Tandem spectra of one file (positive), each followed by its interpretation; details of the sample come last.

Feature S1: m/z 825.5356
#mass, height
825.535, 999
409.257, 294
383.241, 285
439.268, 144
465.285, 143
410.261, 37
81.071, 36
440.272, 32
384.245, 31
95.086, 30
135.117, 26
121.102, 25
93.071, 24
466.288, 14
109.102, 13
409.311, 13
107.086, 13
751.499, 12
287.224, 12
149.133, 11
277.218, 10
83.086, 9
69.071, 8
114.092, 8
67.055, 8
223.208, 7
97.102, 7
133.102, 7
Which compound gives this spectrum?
Low-mass fragments fit 95.086 C7H11+, 93.071 C7H9+. No confident formula. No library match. Observed at 7.1 min.

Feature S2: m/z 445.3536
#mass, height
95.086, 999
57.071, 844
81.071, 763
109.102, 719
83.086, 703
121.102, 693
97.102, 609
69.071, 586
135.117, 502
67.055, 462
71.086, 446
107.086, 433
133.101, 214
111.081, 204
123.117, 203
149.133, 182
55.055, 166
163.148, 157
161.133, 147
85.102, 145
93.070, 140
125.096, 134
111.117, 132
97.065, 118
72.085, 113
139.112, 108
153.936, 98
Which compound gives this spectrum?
Low-mass fragments fit 163.148 C12H19+, 161.133 C12H17+, 139.112 C9H15O+, 125.096 C8H13O+, 111.117 C8H15+, 111.081 C7H11O+, 109.102 C8H13+, 107.086 C8H11+, 97.102 C7H13+, 97.065 C6H9O+, 95.086 C7H11+, 93.070 C7H9+, 85.102 C6H13+, 83.086 C6H11+, 81.071 C6H9+, 69.071 C5H9+, 67.055 C5H7+. No confident formula. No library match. Observed at 7.0 min.

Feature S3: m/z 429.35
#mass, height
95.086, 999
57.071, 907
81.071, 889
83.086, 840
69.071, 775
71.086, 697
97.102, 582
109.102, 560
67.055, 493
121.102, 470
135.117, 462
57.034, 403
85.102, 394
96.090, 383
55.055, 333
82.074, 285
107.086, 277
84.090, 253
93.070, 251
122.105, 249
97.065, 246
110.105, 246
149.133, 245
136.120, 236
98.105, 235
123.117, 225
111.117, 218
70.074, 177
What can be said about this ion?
Low-mass fragments fit 111.117 C8H15+, 109.102 C8H13+, 107.086 C8H11+, 97.102 C7H13+, 97.065 C6H9O+, 95.086 C7H11+, 93.070 C7H9+, 85.102 C6H13+, 83.086 C6H11+, 81.071 C6H9+. No confident formula. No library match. Observed at 7.0 min.

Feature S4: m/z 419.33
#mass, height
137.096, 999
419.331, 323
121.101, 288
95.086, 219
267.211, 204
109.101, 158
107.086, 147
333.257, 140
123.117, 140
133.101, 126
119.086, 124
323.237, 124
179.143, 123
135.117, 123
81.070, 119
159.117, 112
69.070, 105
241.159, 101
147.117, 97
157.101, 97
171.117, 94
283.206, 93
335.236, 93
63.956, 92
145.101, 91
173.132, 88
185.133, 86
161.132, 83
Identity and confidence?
Low-mass fragments fit 173.132 C13H17+, 171.117 C13H15+, 161.132 C12H17+, 159.117 C12H15+, 157.101 C12H13+, 145.101 C11H13+, 137.096 C9H13O+, 119.086 C9H11+, 109.101 C8H13+, 107.086 C8H11+, 95.086 C7H11+, 81.070 C6H9+, 69.070 C5H9+. No confident formula. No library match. Observed at 6.8 min.

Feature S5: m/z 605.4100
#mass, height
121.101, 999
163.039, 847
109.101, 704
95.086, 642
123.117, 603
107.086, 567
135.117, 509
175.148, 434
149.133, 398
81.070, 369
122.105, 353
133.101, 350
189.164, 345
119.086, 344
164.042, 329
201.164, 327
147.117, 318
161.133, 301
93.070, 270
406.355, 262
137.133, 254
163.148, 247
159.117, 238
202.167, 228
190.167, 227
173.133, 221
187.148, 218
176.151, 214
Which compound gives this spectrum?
Low-mass fragments fit 173.133 C13H17+, 163.148 C12H19+, 161.133 C12H17+, 159.117 C12H15+, 137.133 C10H17+, 119.086 C9H11+, 109.101 C8H13+, 107.086 C8H11+, 95.086 C7H11+, 93.070 C7H9+, 81.070 C6H9+. No confident formula. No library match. Observed at 7.3 min.

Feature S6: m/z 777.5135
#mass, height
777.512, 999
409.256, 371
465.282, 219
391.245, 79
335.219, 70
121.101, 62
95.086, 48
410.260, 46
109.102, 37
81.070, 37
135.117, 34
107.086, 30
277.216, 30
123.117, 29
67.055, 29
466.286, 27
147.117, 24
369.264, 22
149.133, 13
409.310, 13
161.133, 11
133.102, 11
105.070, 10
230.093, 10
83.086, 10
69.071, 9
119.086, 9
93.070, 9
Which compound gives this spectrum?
Low-mass fragments fit 109.102 C8H13+, 107.086 C8H11+, 95.086 C7H11+, 81.070 C6H9+, 67.055 C5H7+. No confident formula. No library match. Observed at 7.5 min.

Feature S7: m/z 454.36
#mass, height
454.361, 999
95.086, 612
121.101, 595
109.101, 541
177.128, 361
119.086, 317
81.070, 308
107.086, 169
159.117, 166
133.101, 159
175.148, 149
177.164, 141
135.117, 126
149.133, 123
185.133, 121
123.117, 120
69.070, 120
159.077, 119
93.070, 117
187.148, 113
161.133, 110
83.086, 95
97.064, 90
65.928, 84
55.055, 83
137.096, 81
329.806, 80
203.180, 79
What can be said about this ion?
Low-mass fragments fit 161.133 C12H17+, 159.117 C12H15+, 159.077 C6H11N2O3+, 137.096 C9H13O+, 119.086 C9H11+, 109.101 C8H13+, 107.086 C8H11+, 95.086 C7H11+, 93.070 C7H9+, 83.086 C6H11+, 81.070 C6H9+, 69.070 C5H9+, 55.055 C4H7+. No confident formula. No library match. Observed at 7.3 min.

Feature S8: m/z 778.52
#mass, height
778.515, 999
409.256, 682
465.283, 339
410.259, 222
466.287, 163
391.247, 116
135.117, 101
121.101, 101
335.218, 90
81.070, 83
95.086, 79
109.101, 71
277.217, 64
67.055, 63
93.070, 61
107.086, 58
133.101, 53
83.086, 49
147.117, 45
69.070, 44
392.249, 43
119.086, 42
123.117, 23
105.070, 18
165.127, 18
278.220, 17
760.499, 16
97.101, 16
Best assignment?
Low-mass fragments fit 119.086 C9H11+, 109.101 C8H13+, 107.086 C8H11+, 95.086 C7H11+, 93.070 C7H9+, 83.086 C6H11+, 81.070 C6H9+, 69.070 C5H9+, 67.055 C5H7+. No confident formula. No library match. Observed at 7.5 min.

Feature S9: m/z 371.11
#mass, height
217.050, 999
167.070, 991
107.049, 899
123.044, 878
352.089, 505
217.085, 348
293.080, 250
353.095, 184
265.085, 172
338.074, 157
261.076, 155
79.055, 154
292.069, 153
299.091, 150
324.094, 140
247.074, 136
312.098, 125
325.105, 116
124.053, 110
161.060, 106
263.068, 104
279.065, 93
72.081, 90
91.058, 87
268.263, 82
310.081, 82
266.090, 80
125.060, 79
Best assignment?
Low-mass fragments fit 125.060 C7H9O2+, 123.044 C7H7O2+, 107.049 C7H7O+, 79.055 C6H7+, 72.081 C4H10N+. No confident formula. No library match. Observed at 7.5 min.

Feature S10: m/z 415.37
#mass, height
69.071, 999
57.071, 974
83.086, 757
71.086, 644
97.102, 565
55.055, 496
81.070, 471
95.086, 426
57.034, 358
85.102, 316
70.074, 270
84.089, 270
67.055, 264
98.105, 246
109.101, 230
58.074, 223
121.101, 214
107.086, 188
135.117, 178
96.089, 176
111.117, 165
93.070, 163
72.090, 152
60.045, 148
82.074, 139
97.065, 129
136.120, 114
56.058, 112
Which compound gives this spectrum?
Low-mass fragments fit 111.117 C8H15+, 109.101 C8H13+, 107.086 C8H11+, 97.102 C7H13+, 97.065 C6H9O+, 95.086 C7H11+, 93.070 C7H9+, 85.102 C6H13+, 83.086 C6H11+, 81.070 C6H9+, 71.086 C5H11+, 69.071 C5H9+, 67.055 C5H7+, 60.045 C2H6NO+. No confident formula. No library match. Observed at 7.4 min.

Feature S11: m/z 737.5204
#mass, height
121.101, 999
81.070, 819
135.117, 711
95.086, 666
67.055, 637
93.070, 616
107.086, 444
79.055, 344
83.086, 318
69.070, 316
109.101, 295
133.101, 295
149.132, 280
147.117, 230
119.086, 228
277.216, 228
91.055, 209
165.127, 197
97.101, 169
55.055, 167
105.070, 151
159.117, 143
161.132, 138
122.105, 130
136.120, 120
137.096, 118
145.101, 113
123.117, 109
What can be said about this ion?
Low-mass fragments fit 165.127 C11H17O+, 161.132 C12H17+, 159.117 C12H15+, 145.101 C11H13+, 119.086 C9H11+, 109.101 C8H13+, 107.086 C8H11+, 105.070 C8H9+, 97.101 C7H13+, 95.086 C7H11+, 93.070 C7H9+, 91.055 C7H7+, 83.086 C6H11+, 81.070 C6H9+, 79.055 C6H7+, 69.070 C5H9+, 67.055 C5H7+, 55.055 C4H7+. No confident formula. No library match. Observed at 7.5 min.

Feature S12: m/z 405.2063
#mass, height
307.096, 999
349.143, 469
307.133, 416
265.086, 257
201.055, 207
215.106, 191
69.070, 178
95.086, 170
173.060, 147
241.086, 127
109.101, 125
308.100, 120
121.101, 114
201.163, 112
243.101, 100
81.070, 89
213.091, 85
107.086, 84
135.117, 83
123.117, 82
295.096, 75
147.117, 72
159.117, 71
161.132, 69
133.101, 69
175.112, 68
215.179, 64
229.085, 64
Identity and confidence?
Low-mass fragments fit 161.132 C12H17+, 159.117 C12H15+, 109.101 C8H13+, 107.086 C8H11+, 95.086 C7H11+, 81.070 C6H9+, 69.070 C5H9+. No confident formula. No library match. Observed at 6.6 min.

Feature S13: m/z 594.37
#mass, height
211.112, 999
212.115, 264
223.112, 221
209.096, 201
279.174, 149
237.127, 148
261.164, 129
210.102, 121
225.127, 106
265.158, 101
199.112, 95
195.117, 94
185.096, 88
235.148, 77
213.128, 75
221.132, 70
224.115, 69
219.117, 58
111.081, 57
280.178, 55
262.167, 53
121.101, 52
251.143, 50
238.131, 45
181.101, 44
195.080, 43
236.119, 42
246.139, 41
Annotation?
Low-mass fragments fit 111.081 C7H11O+. No confident formula. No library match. Observed at 6.9 min.

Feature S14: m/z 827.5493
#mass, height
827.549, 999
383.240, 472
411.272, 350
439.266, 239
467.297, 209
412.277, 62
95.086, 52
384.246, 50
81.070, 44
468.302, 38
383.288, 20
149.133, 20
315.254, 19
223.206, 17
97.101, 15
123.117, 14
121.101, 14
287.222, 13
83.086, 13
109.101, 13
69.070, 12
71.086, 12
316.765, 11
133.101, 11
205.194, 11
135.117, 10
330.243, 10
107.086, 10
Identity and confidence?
Low-mass fragments fit 95.086 C7H11+, 81.070 C6H9+. No confident formula. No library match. Observed at 7.3 min.

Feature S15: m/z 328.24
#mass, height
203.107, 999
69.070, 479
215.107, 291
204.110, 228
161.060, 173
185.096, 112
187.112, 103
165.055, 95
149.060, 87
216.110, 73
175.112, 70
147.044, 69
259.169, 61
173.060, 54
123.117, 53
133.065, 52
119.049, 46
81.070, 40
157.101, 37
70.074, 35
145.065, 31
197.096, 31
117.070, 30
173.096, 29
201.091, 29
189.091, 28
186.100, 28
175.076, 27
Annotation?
Low-mass fragments fit 69.070 C5H9+. No confident formula. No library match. Observed at 6.7 min.

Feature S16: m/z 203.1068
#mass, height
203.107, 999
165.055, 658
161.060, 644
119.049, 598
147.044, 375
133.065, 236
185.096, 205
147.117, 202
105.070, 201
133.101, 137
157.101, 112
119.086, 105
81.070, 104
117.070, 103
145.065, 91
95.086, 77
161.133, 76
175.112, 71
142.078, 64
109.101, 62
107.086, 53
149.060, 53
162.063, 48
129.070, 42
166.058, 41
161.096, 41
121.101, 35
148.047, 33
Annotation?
Low-mass fragments fit 157.101 C12H13+, 129.070 C10H9+, 119.086 C9H11+, 117.070 C9H9+, 109.101 C8H13+, 107.086 C8H11+, 105.070 C8H9+, 95.086 C7H11+, 81.070 C6H9+. No confident formula. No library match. Observed at 6.7 min.

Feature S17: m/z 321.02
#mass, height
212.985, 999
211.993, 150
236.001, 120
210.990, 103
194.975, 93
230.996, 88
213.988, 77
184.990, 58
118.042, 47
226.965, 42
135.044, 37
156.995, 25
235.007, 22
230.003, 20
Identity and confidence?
No confident formula. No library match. Observed at 6.4 min.

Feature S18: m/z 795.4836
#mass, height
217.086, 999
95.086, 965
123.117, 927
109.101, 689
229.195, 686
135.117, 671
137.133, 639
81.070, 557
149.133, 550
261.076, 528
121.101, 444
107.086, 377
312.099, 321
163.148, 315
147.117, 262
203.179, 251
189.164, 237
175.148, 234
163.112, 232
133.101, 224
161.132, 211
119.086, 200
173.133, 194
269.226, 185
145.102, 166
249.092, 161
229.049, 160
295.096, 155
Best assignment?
Low-mass fragments fit 173.133 C13H17+, 163.148 C12H19+, 163.112 C11H15O+, 161.132 C12H17+, 145.102 C11H13+, 137.133 C10H17+, 119.086 C9H11+, 109.101 C8H13+, 107.086 C8H11+, 95.086 C7H11+, 81.070 C6H9+. No confident formula. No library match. Observed at 7.0 min.

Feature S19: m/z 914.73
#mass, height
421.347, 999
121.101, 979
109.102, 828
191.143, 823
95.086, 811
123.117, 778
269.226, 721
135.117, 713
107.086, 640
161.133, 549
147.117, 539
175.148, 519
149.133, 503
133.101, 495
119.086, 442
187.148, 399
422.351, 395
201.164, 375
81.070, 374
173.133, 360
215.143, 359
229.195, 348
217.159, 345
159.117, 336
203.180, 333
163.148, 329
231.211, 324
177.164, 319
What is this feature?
Tentative composition C60H97O6+. The selected precursor is its M+1 isotope peak. (p = 0.80). Observed at 7.0 min.

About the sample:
Organism or sample type: Euphorbiaceae
Mass spectrometer: Q-Exactive Plus
Preparation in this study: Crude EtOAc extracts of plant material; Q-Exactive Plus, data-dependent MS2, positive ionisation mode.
Setting: New Caledonia
Extract: ethyl acetate
Method: Q-Exactive Plus, ddMS2, positive mode
Material: plant crude extract
Dataset: New Caledonian Euphorbiaceae part1
Keywords: euphorbiaceae, new-caledonia
